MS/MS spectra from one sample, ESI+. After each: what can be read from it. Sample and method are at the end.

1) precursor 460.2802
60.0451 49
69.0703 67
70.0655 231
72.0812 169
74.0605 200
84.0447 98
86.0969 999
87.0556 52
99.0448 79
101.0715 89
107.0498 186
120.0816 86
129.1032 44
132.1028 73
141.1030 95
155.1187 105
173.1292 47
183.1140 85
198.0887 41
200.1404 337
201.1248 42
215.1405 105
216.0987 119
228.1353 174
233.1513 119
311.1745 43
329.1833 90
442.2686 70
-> [M+H]+ of C20H37N5O7; a weak lead is CCC(C)C(NC(=O)C(NC(=O)C(CC(N)=O)NC(=O)C(N)CC(C)C)C(C)O)C(=O)O or something close to it. It comes off at 250 s.
Fragment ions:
60.0451 C2H6NO+
69.0703 C5H9+
70.0655 C4H8N+
72.0812 C4H10N+
74.0605 C3H8NO+
84.0447 C4H6NO+
86.0969 C5H12N+
87.0556 C3H7N2O+
99.0448 C5H7O2+
101.0715 C4H9N2O+
107.0498 C7H7O+
120.0816 C8H10N+
129.1032 C6H13N2O+
132.1028 C6H14NO2+
141.1030 C7H13N2O+
155.1187 C8H15N2O+
173.1292 C8H17N2O2+
183.1140 C9H15N2O2+
198.0887 C8H12N3O3+
200.1404 C9H18N3O2+
201.1248 C9H17N2O3+
215.1405 C10H19N2O3+
216.0987 C8H14N3O4+
228.1353 C10H18N3O3+
233.1513 C10H21N2O4+
329.1833 C14H25N4O5+
442.2686 C20H36N5O6+ (loss of H2O)

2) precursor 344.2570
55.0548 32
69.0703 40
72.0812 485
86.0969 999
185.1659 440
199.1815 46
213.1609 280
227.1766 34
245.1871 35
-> [M+H]+ of C17H33N3O4; a weak lead is Val-Leu-Ile, CCC(C)C(NC(=O)C(CC(C)C)NC(=O)C(N)C(C)C)C(=O)O or something close to it. Class: Polypeptides. It comes off at 253 s.
Fragment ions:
72.0812 C4H10N+
86.0969 C5H12N+
185.1659 C10H21N2O+
199.1815 C11H23N2O+
213.1609 C11H21N2O2+
Possible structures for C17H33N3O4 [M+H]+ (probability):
6% Val-Ile-Ile, CCC(C)C(NC(=O)C(NC(=O)C(N)C(C)C)C(C)CC)C(=O)O
4% Val-Ile-Leu, CCC(C)C(NC(=O)C(N)C(C)C)C(=O)NC(CC(C)C)C(=O)O
3% Val-Leu-Ile, CCC(C)C(NC(=O)C(CC(C)C)NC(=O)C(N)C(C)C)C(=O)O
87% something else

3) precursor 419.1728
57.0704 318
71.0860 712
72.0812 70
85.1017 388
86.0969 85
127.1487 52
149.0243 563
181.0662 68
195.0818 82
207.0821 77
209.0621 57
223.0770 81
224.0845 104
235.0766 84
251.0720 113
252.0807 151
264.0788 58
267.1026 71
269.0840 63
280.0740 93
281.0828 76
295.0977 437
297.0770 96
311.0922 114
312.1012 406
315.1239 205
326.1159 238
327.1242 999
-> Low-mass fragments fit 127.1487 C9H19+, 86.0969 C5H12N+, 85.1017 C6H13+, 72.0812 C4H10N+, 71.0860 C5H11+, 57.0704 C4H9+. Formula: undetermined. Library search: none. It comes off at 259 s.

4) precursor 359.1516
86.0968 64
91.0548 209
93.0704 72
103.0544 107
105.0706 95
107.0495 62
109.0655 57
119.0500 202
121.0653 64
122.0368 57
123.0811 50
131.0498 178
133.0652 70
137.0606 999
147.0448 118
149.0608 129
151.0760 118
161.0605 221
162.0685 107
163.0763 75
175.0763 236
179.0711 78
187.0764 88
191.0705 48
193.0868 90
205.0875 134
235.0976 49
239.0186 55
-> [M+H-H2O]+ of C20H24O7; best candidate, uncertain: COc1cc(C(O)C(CO)Oc2ccc(C=CCO)cc2OC)ccc1O. It comes off at 261 s.
Fragment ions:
91.0548 C7H7+
93.0704 C7H9+
103.0544 C8H7+
105.0706 C8H9+
107.0495 C7H7O+
109.0655 C7H9O+
119.0500 C8H7O+
121.0653 C8H9O+
123.0811 C8H11O+
131.0498 C9H7O+
133.0652 C9H9O+
137.0606 C8H9O2+
147.0448 C9H7O2+
149.0608 C9H9O2+
151.0760 C9H11O2+
161.0605 C10H9O2+
162.0685 C10H10O2+•
163.0763 C10H11O2+
175.0763 C11H11O2+
179.0711 C10H11O3+
187.0764 C12H11O2+
191.0705 C11H11O3+
193.0868 C11H13O3+
205.0875 C12H13O3+
235.0976 C13H15O4+
Possible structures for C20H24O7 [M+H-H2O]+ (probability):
56% COc1cc(C(O)C(CO)Oc2ccc(C=CCO)cc2OC)ccc1O
44% something else

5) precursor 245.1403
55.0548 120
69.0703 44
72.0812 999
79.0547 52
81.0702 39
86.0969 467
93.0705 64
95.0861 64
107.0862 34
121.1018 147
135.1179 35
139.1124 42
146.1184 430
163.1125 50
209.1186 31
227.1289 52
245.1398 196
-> Low-mass fragments fit 121.1018 C9H13+, 95.0861 C7H11+, 93.0705 C7H9+, 86.0969 C5H12N+, 79.0547 C6H7+, 72.0812 C4H10N+, 55.0548 C4H7+. Formula: undetermined. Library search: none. It comes off at 254 s.

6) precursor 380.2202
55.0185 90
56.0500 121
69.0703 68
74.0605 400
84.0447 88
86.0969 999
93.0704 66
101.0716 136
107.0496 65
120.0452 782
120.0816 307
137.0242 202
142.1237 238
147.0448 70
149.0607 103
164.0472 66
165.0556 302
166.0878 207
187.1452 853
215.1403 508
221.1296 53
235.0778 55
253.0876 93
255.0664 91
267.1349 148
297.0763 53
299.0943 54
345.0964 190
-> [M+H]+ of C19H29N3O5; a weak lead is Thr-Ile-Phe, CCC(C)C(NC(=O)C(N)C(C)O)C(=O)NC(Cc1ccccc1)C(=O)O or something close to it. Class: Polypeptides. It comes off at 253 s.
Fragment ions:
55.0185 C3H3O+
56.0500 C3H6N+
69.0703 C5H9+
74.0605 C3H8NO+
84.0447 C4H6NO+
86.0969 C5H12N+
93.0704 C7H9+
101.0716 C4H9N2O+
107.0496 C7H7O+
120.0452 C7H6NO+
120.0816 C8H10N+
137.0242 C7H5O3+
142.1237 C8H16NO+
147.0448 C9H7O2+
149.0607 C9H9O2+
164.0472 C7H6N3O2+
165.0556 C9H9O3+
166.0878 C9H12NO2+
187.1452 C9H19N2O2+
215.1403 C10H19N2O3+
221.1296 C12H17N2O2+
267.1349 C13H19N2O4+
Possible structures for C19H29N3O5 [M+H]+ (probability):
52% Thr-Ile-Phe, CCC(C)C(NC(=O)C(N)C(C)O)C(=O)NC(Cc1ccccc1)C(=O)O
8% Thr-Leu-Phe, CC(C)CC(NC(=O)C(N)C(C)O)C(=O)NC(Cc1ccccc1)C(=O)O
40% something else

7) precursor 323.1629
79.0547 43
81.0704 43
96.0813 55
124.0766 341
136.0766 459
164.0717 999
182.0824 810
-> Tentative composition C16H23N2O5+. It comes off at 254 s.
Fragment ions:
79.0547 C6H7+
81.0704 C6H9+
96.0813 C6H10N+
124.0766 C7H10NO+
136.0766 C8H10NO+
164.0717 C9H10NO2+
182.0824 C9H12NO3+

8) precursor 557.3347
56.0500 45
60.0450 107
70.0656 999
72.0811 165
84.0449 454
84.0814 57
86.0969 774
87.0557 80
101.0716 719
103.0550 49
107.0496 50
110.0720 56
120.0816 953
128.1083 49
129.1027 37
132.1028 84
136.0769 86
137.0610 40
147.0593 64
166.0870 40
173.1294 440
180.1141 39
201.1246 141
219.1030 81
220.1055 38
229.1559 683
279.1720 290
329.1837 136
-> Ion C25H45N6O8+, likely [M+H]+ of C25H44N6O8; structure open. It comes off at 248 s.
Fragment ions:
56.0500 C3H6N+
60.0450 C2H6NO+
70.0656 C4H8N+
72.0811 C4H10N+
84.0449 C4H6NO+
84.0814 C5H10N+
86.0969 C5H12N+
87.0557 C3H7N2O+
101.0716 C4H9N2O+
103.0550 C8H7+
107.0496 C7H7O+
110.0720 C5H8N3+
120.0816 C8H10N+
128.1083 C7H14NO+
132.1028 C6H14NO2+
136.0769 C8H10NO+
166.0870 C9H12NO2+
173.1294 C8H17N2O2+
201.1246 C9H17N2O3+
219.1030 C13H15O3+
229.1559 C11H21N2O3+
279.1720 C15H23N2O3+
329.1837 C14H25N4O5+

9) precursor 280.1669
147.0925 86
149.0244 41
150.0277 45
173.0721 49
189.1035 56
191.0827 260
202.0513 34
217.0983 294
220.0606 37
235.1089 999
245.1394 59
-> Tentative composition C14H22N3O3+. It comes off at 258 s.
Fragment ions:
147.0925 C9H11N2+
149.0244 C8H5O3+
189.1035 C11H13N2O+ (loss of C3H9NO2)
191.0827 C10H11N2O2+ (loss of C4H11NO)
217.0983 C12H13N2O2+ (loss of C2H9NO)
235.1089 C12H15N2O3+ (loss of C2H7N)

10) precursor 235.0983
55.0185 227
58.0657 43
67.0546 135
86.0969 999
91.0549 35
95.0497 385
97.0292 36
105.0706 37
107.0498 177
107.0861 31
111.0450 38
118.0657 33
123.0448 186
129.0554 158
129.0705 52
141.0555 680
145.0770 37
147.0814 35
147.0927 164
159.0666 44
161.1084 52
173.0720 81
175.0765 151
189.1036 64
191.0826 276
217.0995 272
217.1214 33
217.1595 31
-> Mass differences fit C2H4O2 to 175.0765. Low-mass fragments fit 161.1084 C10H13N2+, 129.0705 C10H9+, 67.0546 C5H7+, 55.0185 C3H3O+. Formula: undetermined. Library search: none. It comes off at 263 s.

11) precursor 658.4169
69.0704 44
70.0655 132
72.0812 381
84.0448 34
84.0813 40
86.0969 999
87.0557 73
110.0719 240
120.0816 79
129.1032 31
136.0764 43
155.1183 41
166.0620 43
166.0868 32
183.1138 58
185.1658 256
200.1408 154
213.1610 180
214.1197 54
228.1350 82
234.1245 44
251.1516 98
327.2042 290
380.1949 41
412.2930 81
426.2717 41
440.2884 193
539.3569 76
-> Tentative composition C30H56N7O9+. It comes off at 249 s.
Fragment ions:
69.0704 C5H9+
70.0655 C4H8N+
72.0812 C4H10N+
86.0969 C5H12N+
87.0557 C3H7N2O+
110.0719 C5H8N3+
120.0816 C8H10N+
136.0764 C8H10NO+
155.1183 C8H15N2O+
166.0620 C7H8N3O2+
183.1138 C9H15N2O2+
185.1658 C10H21N2O+
200.1408 C9H18N3O2+
213.1610 C11H21N2O2+
214.1197 C9H16N3O3+
228.1350 C10H18N3O3+
234.1245 C12H16N3O2+
539.3569 C26H47N6O6+

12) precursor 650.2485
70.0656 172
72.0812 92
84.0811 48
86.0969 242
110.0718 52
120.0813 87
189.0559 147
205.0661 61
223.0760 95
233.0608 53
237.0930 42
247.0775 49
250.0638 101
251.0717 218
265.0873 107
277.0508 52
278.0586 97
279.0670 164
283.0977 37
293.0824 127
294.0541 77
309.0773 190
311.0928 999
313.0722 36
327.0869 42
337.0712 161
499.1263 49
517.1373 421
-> Tentative composition C31H40NO14+. It comes off at 257 s.
Fragment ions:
189.0559 C11H9O3+
205.0661 C15H9O+
223.0760 C15H11O2+
233.0608 C16H9O2+
237.0930 C16H13O2+
247.0775 C17H11O2+
250.0638 C16H10O3+•
251.0717 C16H11O3+
265.0873 C17H13O3+
277.0508 C17H9O4+
279.0670 C17H11O4+
293.0824 C18H13O4+
309.0773 C18H13O5+
311.0928 C18H15O5+
327.0869 C18H15O6+
337.0712 C19H13O6+
517.1373 C25H25O12+

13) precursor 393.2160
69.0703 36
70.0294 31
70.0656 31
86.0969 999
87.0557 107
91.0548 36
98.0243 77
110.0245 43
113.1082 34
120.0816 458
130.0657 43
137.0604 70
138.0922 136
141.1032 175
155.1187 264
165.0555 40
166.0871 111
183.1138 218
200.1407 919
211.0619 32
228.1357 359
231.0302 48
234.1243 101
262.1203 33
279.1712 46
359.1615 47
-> [M+H]+ of C19H28N4O5; a weak lead is Asn-Ile-Phe, CCC(C)C(NC(=O)C(N)CC(N)=O)C(=O)NC(Cc1ccccc1)C(=O)O or something close to it. It comes off at 258 s.
Fragment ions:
86.0969 C5H12N+
87.0557 C3H7N2O+
98.0243 C4H4NO2+
110.0245 C5H4NO2+
120.0816 C8H10N+
130.0657 C9H8N+
137.0604 C8H9O2+
138.0922 C8H12NO+
141.1032 C7H13N2O+
155.1187 C8H15N2O+
166.0871 C9H12NO2+
183.1138 C9H15N2O2+
200.1407 C9H18N3O2+
228.1357 C10H18N3O3+
234.1243 C12H16N3O2+
279.1712 C15H23N2O3+
Possible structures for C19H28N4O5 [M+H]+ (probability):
10% Asn-Ile-Phe, CCC(C)C(NC(=O)C(N)CC(N)=O)C(=O)NC(Cc1ccccc1)C(=O)O
8% Asn-Leu-Phe, CC(C)CC(NC(=O)C(N)CC(N)=O)C(=O)NC(Cc1ccccc1)C(=O)O
82% something else

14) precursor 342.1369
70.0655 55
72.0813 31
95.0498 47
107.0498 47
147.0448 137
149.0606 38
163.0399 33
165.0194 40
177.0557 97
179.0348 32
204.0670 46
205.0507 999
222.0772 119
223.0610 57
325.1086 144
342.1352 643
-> [M+H]+ of C19H19NO5, probably O=C1CC(c2ccc(O)cc2)Oc2cc(O)c(C3CCCN3)c(O)c21. It comes off at 265 s.
Fragment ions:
70.0655 C4H8N+ pyrrolinium (proline/pyrrolidine immonium)
95.0498 C6H7O+ (piece *c1ccc(O)cc1)
107.0498 C7H7O+
147.0448 C9H7O2+
177.0557 C10H9O3+
204.0670 C11H10NO3+
205.0507 C11H9O4+
222.0772 C11H12NO4+
223.0610 C11H11O5+
325.1086 C19H17O5+ (loss of NH3)
342.1352 C19H20NO5+ precursor
Possible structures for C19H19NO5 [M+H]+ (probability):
74% O=C1CC(c2ccc(O)cc2)Oc2cc(O)c(C3CCCN3)c(O)c21
26% something else

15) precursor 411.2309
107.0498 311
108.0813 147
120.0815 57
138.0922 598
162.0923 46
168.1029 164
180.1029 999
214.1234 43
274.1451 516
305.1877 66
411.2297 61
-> Ion C24H31N2O4+, likely [M+H]+ of C24H30N2O4; structure open. It comes off at 259 s.
Fragment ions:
107.0498 C7H7O+
108.0813 C7H10N+
120.0815 C8H10N+
138.0922 C8H12NO+
162.0923 C10H12NO+
168.1029 C9H14NO2+
180.1029 C10H14NO2+
214.1234 C14H16NO+
274.1451 C16H20NO3+
305.1877 C17H25N2O3+
411.2297 C24H31N2O4+ precursor

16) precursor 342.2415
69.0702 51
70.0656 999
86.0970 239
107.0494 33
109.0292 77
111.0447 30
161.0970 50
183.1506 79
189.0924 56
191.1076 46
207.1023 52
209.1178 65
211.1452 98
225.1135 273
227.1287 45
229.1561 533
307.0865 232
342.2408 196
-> [M+H]+ of C17H31N3O4; a weak lead is Leu-Pro-Ile, CCC(C)C(NC(=O)C1CCCN1C(=O)C(N)CC(C)C)C(=O)O or something close to it. It comes off at 248 s.
Fragment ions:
69.0702 C5H9+
70.0656 C4H8N+
86.0970 C5H12N+
109.0292 C6H5O2+
161.0970 C11H13O+
183.1506 C10H19N2O+
209.1178 C12H17O3+
211.1452 C11H19N2O2+
225.1135 C12H17O4+
227.1287 C12H19O4+
229.1561 C11H21N2O3+
342.2408 C17H32N3O4+ precursor
Possible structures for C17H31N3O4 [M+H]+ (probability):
27% diprotin A, CCC(C)C(N)C(=O)N1CCCC1C(=O)NC(C(=O)O)C(C)CC
8% Leu-Pro-Ile, CCC(C)C(NC(=O)C1CCCN1C(=O)C(N)CC(C)C)C(=O)O
65% something else

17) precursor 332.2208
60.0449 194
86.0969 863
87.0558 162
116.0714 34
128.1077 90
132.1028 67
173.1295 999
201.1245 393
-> [M+H]+ of C15H29N3O5; a weak lead is Ser-Ile-Leu, CCC(C)C(NC(=O)C(N)CO)C(=O)NC(CC(C)C)C(=O)O or something close to it. It comes off at 251 s.
Fragment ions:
60.0449 C2H6NO+
86.0969 C5H12N+
87.0558 C3H7N2O+
128.1077 C7H14NO+
132.1028 C6H14NO2+
173.1295 C8H17N2O2+
201.1245 C9H17N2O3+
Possible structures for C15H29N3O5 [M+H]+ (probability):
16% Ser-Ile-Ile, CCC(C)C(NC(=O)C(NC(=O)C(N)CO)C(C)CC)C(=O)O
10% Ser-Ile-Leu, CCC(C)C(NC(=O)C(N)CO)C(=O)NC(CC(C)C)C(=O)O
4% Ser-Leu-Leu, CC(C)CC(NC(=O)C(CC(C)C)NC(=O)C(N)CO)C(=O)O
4% Ser-Leu-Ile, CCC(C)C(NC(=O)C(CC(C)C)NC(=O)C(N)CO)C(=O)O
66% something else

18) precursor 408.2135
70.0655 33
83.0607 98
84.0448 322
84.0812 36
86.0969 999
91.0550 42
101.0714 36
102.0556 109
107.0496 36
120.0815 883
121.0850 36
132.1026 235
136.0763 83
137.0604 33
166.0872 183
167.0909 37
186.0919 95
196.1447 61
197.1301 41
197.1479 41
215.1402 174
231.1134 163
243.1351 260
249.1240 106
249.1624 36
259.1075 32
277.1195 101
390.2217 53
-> [M+H]+ of C20H29N3O6; a weak lead is Glu-Ile-Phe, CCC(C)C(NC(=O)C(N)CCC(=O)O)C(=O)NC(Cc1ccccc1)C(=O)O or something close to it. Class: Polypeptides. It comes off at 256 s.
Fragment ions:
83.0607 C4H7N2+
84.0448 C4H6NO+
86.0969 C5H12N+
91.0550 C7H7+
102.0556 C4H8NO2+
120.0815 C8H10N+
132.1026 C6H14NO2+
136.0763 C8H10NO+
166.0872 C9H12NO2+
186.0919 C12H12NO+
196.1447 C10H18N3O+
197.1301 C10H17N2O2+
215.1402 C10H19N2O3+
231.1134 C13H15N2O2+
243.1351 C11H19N2O4+
249.1240 C13H17N2O3+
277.1195 C14H17N2O4+
Possible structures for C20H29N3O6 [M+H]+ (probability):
10% Glu-Phe-Ile, CCC(C)C(NC(=O)C(Cc1ccccc1)NC(=O)C(N)CCC(=O)O)C(=O)O
7% Glu-Ile-Phe, CCC(C)C(NC(=O)C(N)CCC(=O)O)C(=O)NC(Cc1ccccc1)C(=O)O
83% something else

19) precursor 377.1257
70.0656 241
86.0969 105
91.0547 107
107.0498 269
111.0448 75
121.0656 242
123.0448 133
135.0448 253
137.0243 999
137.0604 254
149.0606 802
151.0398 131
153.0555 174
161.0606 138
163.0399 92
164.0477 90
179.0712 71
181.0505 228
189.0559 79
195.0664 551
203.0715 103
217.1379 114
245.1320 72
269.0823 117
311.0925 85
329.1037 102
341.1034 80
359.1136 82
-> Low-mass fragments fit 91.0547 C7H7+, 86.0969 C5H12N+, 70.0656 C4H8N+. Formula candidates: C11H27N2O8P2+ (score 0.16, explains 96%). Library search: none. It comes off at 264 s.

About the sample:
Organism or sample type: Mus musculus
Acquired on: Q Exactive
Data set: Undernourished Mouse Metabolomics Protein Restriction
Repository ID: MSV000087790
